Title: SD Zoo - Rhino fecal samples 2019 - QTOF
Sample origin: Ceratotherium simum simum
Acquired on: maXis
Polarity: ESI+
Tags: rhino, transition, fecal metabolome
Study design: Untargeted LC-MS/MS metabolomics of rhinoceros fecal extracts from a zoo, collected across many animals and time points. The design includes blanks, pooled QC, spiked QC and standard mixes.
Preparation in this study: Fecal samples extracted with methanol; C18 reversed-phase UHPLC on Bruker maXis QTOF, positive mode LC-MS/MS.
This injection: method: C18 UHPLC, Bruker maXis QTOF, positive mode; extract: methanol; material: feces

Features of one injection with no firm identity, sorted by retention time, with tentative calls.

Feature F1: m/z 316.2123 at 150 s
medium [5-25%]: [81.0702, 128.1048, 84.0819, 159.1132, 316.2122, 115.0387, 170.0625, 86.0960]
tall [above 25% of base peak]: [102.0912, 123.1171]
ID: Likely formula C16H29NO5 ([M+H]+, ion C16H30NO5+). Class: Fatty Acyls.
Ranked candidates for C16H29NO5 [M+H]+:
- COC(=O)CCC(=O)OCCN1C(C)(C)CC(O)CC1(C)C 11%
- CC1(C)CC(OC(=O)CCCC(=O)O)CC(C)(C)N1CCO (in silico) 3%
- COC(=O)CCC(=O)OC1CC(C)(C)N(CCO)C(C)(C)C1 (in silico) 3%
- other 83%
Peaks:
- 316.2122: precursor
- 123.1171: C9H15+ (C7H15NO5 lost)
- 115.0387: C5H7O3+
- 102.0912: C5H12NO+
- 86.0960: C5H12N+
- 84.0819: C5H10N+
- 81.0702: C6H9+

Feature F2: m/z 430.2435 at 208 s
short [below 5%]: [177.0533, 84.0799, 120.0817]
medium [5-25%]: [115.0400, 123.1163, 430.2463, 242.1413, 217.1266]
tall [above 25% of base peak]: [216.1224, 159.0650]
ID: Likely COC(=O)CCC(=O)OCCN1C(C)(C)CC(OC(=O)CCC(=O)OC)CC1(C)C (C21H35NO8, [M+H]+). Class: Carboxylic acids and derivatives.
Ranked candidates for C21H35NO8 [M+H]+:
- COC(=O)CCC(=O)OCCN1C(C)(C)CC(OC(=O)CCC(=O)OC)CC1(C)C 77%
- other 23%
Peaks:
- 430.2463: precursor
- 216.1224: C10H18NO4+
- 177.0533: C10H9O3+
- 159.0650: C7H11O4+ (piece *CCOC(=O)CCC(=O)OC)
- 123.1163: C9H15+
- 115.0400: C5H7O3+ (piece *C(=O)CCC(=O)OC)

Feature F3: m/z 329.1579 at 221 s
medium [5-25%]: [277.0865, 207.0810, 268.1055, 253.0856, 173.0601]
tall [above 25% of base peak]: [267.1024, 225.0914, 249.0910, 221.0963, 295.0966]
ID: Likely metal adduct ion.

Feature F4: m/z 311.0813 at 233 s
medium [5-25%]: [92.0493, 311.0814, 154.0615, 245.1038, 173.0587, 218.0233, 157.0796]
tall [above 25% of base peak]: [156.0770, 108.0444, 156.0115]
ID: Likely Sulfadimethoxine, COc1cc(NS(=O)(=O)c2ccc(N)cc2)nc(OC)n1 (C12H14N4O4S, [M+H]+). Class: Benzene and substituted derivatives.
Ranked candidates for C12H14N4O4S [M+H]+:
- Sulfadimethoxine, COc1cc(NS(=O)(=O)c2ccc(N)cc2)nc(OC)n1 79%
- sulphamoprine, COc1cc(OC)nc(NS(=O)(=O)c2ccc(N)cc2)n1 9%
- Sulfadoxine, COc1ncnc(NS(=O)(=O)c2ccc(N)cc2)c1OC 5%
- other 7%
Peaks:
- 311.0814: precursor
- 245.1038: C12H13N4O2+ (H2O2S lost)
- 218.0233: C6H8N3O4S+ (piece *S(=O)(=O)Nc1cc(OC)nc(OC)n1)
- 156.0770: C6H10N3O2+ (piece *Nc1cc(OC)nc(OC)n1)
- 156.0115: C6H6NO2S+ (piece *S(=O)(=O)c1ccc(N)cc1)
- 154.0615: C6H8N3O2+ (piece *Nc1cc(OC)nc(OC)n1)
- 108.0444: C6H6NO+
- 92.0493: C6H6N+ (piece *c1ccc(N)cc1)

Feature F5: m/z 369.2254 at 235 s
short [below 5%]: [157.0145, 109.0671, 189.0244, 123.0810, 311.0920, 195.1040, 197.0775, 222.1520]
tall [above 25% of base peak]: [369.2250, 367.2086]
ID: Ion formula probably C18H34NaO6+. A better scan would help confirm this.

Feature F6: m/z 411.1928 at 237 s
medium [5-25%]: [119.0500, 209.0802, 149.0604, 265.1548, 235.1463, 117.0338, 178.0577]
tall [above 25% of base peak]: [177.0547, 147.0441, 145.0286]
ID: Likely COc1cc(C=CC(=O)NCCCCNC(=O)C=Cc2ccc(O)cc2)ccc1O (C23H26N2O5, [M+H]+).
Ranked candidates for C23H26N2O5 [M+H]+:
- COc1cc(C=CC(=O)NCCCCNC(=O)C=Cc2ccc(O)cc2)ccc1O 72%
- Coumaroyl feruloylputrescine, COc1cc(C=CC(=O)N(CCCCN)C(=O)C=Cc2ccc(O)cc2)ccc1O 4%
- other 24%
Peaks:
- 265.1548: C14H21N2O3+ (C9H6O2 lost)
- 235.1463: C18H19+ (C5H8N2O5 lost)
- 177.0547: C10H9O3+ feruloyl acylium
- 149.0604: C9H9O2+
- 147.0441: C9H7O2+ coumaroyl acylium
- 145.0286: C9H5O2+
- 119.0500: C8H7O+ (piece *C=Cc1ccc(O)cc1)
- 117.0338: C8H5O+

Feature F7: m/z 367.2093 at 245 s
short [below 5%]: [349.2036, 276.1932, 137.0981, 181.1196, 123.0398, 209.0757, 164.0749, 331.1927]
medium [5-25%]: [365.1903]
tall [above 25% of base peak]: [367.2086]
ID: Ion formula probably C18H32NaO6+.

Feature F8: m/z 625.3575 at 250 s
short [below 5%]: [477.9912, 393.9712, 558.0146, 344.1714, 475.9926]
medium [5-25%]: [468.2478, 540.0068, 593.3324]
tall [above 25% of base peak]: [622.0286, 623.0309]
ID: Ion formula C34H49N4O7+; adduct and structure open. A better scan would help confirm this. Much of the strong signal is not assigned to this ion.

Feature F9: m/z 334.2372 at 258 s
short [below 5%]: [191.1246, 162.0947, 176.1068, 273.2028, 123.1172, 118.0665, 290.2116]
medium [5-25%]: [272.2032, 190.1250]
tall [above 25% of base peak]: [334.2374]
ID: Ion formula probably C20H32NO3+.

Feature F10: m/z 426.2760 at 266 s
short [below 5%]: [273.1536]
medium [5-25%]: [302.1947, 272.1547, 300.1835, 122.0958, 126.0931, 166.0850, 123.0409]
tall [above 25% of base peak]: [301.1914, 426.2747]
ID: Ion formula probably C25H36N3O3+.
Peaks:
- 426.2747: precursor
- 301.1914: C18H25N2O2+ (C7H11NO lost)
- 166.0850: C9H12NO2+
- 122.0958: C8H12N+

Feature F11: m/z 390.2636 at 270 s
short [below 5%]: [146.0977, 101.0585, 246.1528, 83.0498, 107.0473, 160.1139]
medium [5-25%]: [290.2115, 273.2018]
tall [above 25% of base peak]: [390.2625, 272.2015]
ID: Likely formula C23H35NO4 ([M+H]+, ion C23H36NO4+).
Peaks:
- 390.2625: precursor
- 290.2115: C18H28NO2+ (C5H8O2 lost)
- 272.2015: C18H26NO+ (C5H10O3 lost)
- 146.0977: C10H12N+
- 101.0585: C5H9O2+
- 83.0498: C5H7O+

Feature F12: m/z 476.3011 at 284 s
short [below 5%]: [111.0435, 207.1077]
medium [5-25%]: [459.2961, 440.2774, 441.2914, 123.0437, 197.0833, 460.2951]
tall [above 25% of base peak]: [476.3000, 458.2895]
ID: Likely formula C27H41NO6 ([M+H]+, ion C27H42NO6+).
Peaks:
- 476.3000: precursor
- 458.2895: C27H40NO5+ (H2O lost)
- 440.2774: C27H38NO4+ (2 H2O lost)
- 111.0435: C6H7O2+

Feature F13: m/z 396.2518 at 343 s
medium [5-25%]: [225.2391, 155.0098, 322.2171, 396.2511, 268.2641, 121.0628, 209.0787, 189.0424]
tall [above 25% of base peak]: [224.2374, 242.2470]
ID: Likely formula C18H38NO6P ([M+H]+, ion C18H39NO6P+).
Peaks:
- 396.2511: precursor
- 268.2641: C17H34NO+ (CH5O5P lost)
- 242.2470: C15H32NO+ (C3H7O5P lost)
- 224.2374: C15H30N+ (C3H9O6P lost)
- 155.0098: C3H8O5P+

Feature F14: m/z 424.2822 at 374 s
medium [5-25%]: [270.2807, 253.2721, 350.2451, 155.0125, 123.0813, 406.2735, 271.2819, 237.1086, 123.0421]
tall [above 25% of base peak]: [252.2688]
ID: Likely formula C20H42NO6P ([M+H]+, ion C20H43NO6P+). Class: Glycerophospholipids.
Peaks:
- 406.2735: C20H41NO5P+ (H2O lost)
- 350.2451: C17H37NO4P+ (C3H6O2 lost)
- 270.2807: C17H36NO+ (C3H7O5P lost)
- 252.2688: C17H34N+ (C3H9O6P lost)
- 123.0813: C8H11O+

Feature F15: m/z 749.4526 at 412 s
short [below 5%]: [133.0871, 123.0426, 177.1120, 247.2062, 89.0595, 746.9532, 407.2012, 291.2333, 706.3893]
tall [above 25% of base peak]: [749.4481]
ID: Tentatively HO-PEG17-OH, OCCOCCOCCOCCOCCOCCOCCOCCOCCOCCOCCOCCOCCOCCOCCOCCOCCO or a related isomer (C34H70O18, [M+H-H2O]+).
Ranked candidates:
- HO-PEG17-OH, OCCOCCOCCOCCOCCOCCOCCOCCOCCOCCOCCOCCOCCOCCOCCOCCOCCO as [M+H-H2O]+ 34%
- C1COCCOCCOCCOCCOCCOCCOCCOCCOCCOCCOCCOCCOCCOCCOCCOCCO1 as [M+H]+ 4%
- other 62%
Peaks:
- 749.4481: precursor
- 407.2012: C29H27O2+
- 291.2333: C19H31O2+
- 247.2062: C17H27O+
- 177.1120: C8H17O4+
- 133.0871: C6H13O3+
- 89.0595: C4H9O2+

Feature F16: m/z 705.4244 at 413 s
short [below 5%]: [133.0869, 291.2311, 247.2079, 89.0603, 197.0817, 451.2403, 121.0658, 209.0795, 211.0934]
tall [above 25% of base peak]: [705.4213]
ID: Ion formula probably C32H65O16+. A better scan would help confirm this.

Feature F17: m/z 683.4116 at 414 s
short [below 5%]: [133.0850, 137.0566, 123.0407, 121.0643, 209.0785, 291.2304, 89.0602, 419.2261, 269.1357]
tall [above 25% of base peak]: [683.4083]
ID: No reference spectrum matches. No formula scored well. Fragments with one fitting formula: 89.0602 C4H9O2+.

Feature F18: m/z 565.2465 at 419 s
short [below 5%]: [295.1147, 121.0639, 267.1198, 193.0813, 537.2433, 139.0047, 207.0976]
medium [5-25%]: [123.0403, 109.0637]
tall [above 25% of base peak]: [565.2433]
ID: Likely formula C33H32N4O5 ([M+H]+, ion C33H33N4O5+). A better scan would help confirm this.
Ranked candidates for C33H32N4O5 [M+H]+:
- C=CC1=C(C)c2nc1cc1[nH]c(cc3nc(cc4[nH]c([o+]2)c(C=C)c4C)C(C)=C3CCC(=O)O)c(CCC(=O)[O-])c1C 16%
- C=Cc1c(C)c2cc3nc(c4c5nc(cc6[nH]c(cc1[nH]2)c(C)c6CC)C(C)=C5C(=O)OC(=O)C4)C(CCC(=O)O)C3 3%
- other 81%
Peaks:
- 565.2433: precursor
- 207.0976: C7H15N2O5+

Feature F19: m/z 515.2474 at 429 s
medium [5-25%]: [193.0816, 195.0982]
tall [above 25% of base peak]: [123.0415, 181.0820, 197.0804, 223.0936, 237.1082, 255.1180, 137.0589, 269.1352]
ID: Likely formula C23H40O11 ([M+Na]+, ion C23H40NaO11+). A better scan would help confirm this.
Peaks:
- 269.1352: C12H22NaO5+
- 223.0936: C10H16NaO4+

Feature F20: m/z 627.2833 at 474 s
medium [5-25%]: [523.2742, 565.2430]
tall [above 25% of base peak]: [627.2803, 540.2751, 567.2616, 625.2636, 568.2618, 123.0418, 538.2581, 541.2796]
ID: Ion formula probably C35H39N4O7+. A better scan would help confirm this.
Ranked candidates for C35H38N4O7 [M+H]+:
- CCC1c2cc3[nH]c4c(c3C)C(=O)C(O)(C(=O)OC)c4c3nc(cc4[nH]c(cc(n2)C1C)c(C(C)=O)c4C)C(C)C3CCC(=O)O 25%
- other 75%
Peaks:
- 627.2803: precursor
- 567.2616: C33H35N4O5+ (C2H4O2 lost)
- 565.2430: C33H33N4O5+ (C2H6O2 lost)
- 540.2751: C34H38NO5+ (CHN3O2 lost)
- 523.2742: C32H35N4O3+ (C3H4O4 lost)

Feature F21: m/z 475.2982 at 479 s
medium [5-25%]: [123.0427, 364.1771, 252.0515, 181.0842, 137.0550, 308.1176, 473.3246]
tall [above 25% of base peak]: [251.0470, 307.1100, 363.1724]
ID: Likely formula C28H43O4P ([M+H]+, ion C28H44O4P+). Class: Organic phosphoric acids and derivatives.
Ranked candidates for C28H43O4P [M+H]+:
- bis(2,4-ditert-butylphenyl) hydrogen phosphate, CC(C)(C)c1ccc(OP(=O)(O)Oc2ccc(C(C)(C)C)cc2C(C)(C)C)c(C(C)(C)C)c1 30%
- bis(2,6-ditert-butylphenyl) hydrogen phosphate, CC(C)(C)c1cccc(C(C)(C)C)c1OP(=O)(O)Oc1c(C(C)(C)C)cccc1C(C)(C)C 7%
- CC(C)(C)CC(C)(C)c1ccc(OP(=O)(O)Oc2ccc(C(C)(C)CC(C)(C)C)cc2)cc1 4%
- bis(3,5-ditert-butylphenyl) hydrogen phosphate, CC(C)(C)c1cc(OP(=O)(O)Oc2cc(C(C)(C)C)cc(C(C)(C)C)c2)cc(C(C)(C)C)c1 3%
- other 56%
Peaks:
- 363.1724: C20H28O4P+ (C8H16 lost)
- 307.1100: C16H20O4P+ (C12H24 lost)
- 251.0470: C12H12O4P+

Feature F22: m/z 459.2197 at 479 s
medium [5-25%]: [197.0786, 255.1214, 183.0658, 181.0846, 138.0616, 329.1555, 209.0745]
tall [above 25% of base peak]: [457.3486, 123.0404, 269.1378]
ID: Reads as magnesium adduct ion (MgC16H38N3O8Cl+).

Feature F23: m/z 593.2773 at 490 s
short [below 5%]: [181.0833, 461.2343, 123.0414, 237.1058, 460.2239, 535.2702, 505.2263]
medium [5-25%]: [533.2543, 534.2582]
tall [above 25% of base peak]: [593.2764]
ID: Ion formula probably C35H37N4O5+.
Peaks:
- 593.2764: precursor
- 535.2702: C33H35N4O3+ (C2H2O2 lost)
- 533.2543: C33H33N4O3+ (C2H4O2 lost)
- 505.2263: C31H29N4O3+ (C4H8O2 lost)
- 461.2343: C30H29N4O+ (C5H8O4 lost)

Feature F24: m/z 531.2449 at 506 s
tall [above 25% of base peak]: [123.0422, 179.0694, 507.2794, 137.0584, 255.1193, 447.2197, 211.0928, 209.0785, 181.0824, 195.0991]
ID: Ion formula probably C25H39O12+. A better scan would help confirm this. Much of the strong signal is not assigned to this ion.

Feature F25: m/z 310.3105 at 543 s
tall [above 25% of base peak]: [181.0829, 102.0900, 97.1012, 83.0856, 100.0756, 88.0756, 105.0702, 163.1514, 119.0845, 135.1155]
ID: Ion formula probably C20H40NO+. A better scan would help confirm this.

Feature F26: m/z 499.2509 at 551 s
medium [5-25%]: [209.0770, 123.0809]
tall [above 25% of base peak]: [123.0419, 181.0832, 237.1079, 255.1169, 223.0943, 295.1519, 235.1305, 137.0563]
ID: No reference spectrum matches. No formula scored well.

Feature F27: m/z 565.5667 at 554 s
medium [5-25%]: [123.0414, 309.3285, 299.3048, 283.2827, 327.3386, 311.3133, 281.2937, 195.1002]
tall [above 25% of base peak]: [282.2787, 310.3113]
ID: Likely formula C36H72N2O2 ([M+H]+, ion C36H73N2O2+).
Ranked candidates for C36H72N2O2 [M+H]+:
- N-[2-(hexadecanoylamino)ethyl]octadecanamide, CCCCCCCCCCCCCCCCCC(=O)NCCNC(=O)CCCCCCCCCCCCCCC 32%
- N-[4-(hexadecanoylamino)butyl]hexadecanamide, CCCCCCCCCCCCCCCC(=O)NCCCCNC(=O)CCCCCCCCCCCCCCC 11%
- other 57%
Peaks:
- 327.3386: C20H43N2O+
- 310.3113: C20H40NO+
- 309.3285: C20H41N2+
- 299.3048: C18H39N2O+
- 282.2787: C18H36NO+
- 281.2937: C18H37N2+

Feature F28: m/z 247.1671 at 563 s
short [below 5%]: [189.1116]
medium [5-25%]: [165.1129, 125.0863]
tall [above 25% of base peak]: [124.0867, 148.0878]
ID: Ion formula probably C12H19N6+.
Peaks:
- 165.1129: C8H13N4+ (C4H6N2 lost)
- 148.0878: C8H10N3+ (C4H9N3 lost)
- 124.0867: C6H10N3+ (C6H9N3 lost)

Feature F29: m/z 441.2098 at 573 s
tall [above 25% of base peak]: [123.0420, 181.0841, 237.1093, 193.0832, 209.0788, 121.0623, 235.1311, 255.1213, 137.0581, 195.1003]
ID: Likely formula C20H34O9 ([M+Na]+, ion C20H34NaO9+). A better scan would help confirm this.

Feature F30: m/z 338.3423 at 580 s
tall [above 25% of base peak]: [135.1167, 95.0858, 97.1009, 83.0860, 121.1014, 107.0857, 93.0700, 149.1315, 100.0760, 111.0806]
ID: Likely formula C22H43NO ([M+H]+, ion C22H44NO+). Class: Fatty Acyls.
Peaks:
- 149.1315: C11H17+ (C11H27NO lost)
- 135.1167: C10H15+
- 121.1014: C9H13+
- 111.0806: C7H11O+
- 107.0857: C8H11+
- 100.0760: C5H10NO+
- 97.1009: C7H13+
- 95.0858: C7H11+
- 93.0700: C7H9+
- 83.0860: C6H11+

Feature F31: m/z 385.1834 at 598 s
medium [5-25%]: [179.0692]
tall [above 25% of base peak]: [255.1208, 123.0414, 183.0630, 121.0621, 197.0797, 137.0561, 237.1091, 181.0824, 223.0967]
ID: Ion formula probably C17H30NaO8+.
Peaks:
- 183.0630: C7H12NaO4+

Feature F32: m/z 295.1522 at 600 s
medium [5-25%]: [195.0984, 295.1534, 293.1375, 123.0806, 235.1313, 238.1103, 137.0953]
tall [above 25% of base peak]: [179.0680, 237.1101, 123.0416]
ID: Ion formula probably C14H24NaO5+.
Ranked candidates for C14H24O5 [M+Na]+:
- 1,2-bis[(4S)-2,2-dimethyl-1,3-dioxolan-4-yl]but-3-en-2-ol, C=CC(O)(CC1COC(C)(C)O1)C1COC(C)(C)O1 16%
- other 84%
Peaks:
- 137.0953: C9H13O+ (C5H11NaO4 lost)
- 123.0806: C8H11O+ (C6H13NaO4 lost)

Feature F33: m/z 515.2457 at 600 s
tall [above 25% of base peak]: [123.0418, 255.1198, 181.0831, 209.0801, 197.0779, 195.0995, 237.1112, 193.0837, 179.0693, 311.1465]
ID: Ion formula probably C23H40NaO11+. A better scan would help confirm this.

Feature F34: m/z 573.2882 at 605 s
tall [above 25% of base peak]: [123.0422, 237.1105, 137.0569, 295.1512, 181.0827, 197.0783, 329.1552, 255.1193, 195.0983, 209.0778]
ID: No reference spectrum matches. Formula candidates: C26H46NaO12+ 0.12.
